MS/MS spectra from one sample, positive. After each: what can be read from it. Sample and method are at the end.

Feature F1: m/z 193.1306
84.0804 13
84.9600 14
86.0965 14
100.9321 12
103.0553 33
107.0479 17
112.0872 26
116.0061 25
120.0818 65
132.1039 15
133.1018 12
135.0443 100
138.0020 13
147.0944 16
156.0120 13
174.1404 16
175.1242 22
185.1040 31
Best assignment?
Small ions: 86.0965 C5H12N+, 84.0804 C5H10N+. No confident formula. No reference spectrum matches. Eluted at 1.6 min.

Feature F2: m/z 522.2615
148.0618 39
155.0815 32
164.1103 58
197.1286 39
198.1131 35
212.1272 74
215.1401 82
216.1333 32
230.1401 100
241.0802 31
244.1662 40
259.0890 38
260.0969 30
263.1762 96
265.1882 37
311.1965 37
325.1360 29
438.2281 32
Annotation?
No confident formula. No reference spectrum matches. Eluted at 1.7 min.

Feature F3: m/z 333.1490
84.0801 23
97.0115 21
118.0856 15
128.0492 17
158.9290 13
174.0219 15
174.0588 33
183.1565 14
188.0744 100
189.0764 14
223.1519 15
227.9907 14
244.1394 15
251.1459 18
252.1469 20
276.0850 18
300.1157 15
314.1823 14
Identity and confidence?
Small ions: 128.0492 C9H6N+, 118.0856 C5H12NO2+, 84.0801 C5H10N+. Often a marker: 84.0801 (lysine or pipecolate immonium); isomers are possible. No confident formula. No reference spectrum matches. Eluted at 3.3 min.

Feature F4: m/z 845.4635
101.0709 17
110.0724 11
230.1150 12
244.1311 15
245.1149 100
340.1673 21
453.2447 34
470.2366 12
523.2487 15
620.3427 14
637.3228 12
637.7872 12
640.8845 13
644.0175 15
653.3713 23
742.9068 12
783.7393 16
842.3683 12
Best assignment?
Small ions: 101.0709 C4H9N2O+. No confident formula. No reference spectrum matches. Eluted at 3.5 min.

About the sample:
Sample origin: Prevotella buccae
Instrument: maXis
Study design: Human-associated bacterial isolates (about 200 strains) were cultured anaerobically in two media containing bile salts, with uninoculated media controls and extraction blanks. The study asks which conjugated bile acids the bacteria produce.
Strain: Prevotella buccae D17
Time: 72 h anaerobic incubation
Medium: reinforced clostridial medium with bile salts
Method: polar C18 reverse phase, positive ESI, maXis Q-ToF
Extract: methanol
Material: bacterial culture
Data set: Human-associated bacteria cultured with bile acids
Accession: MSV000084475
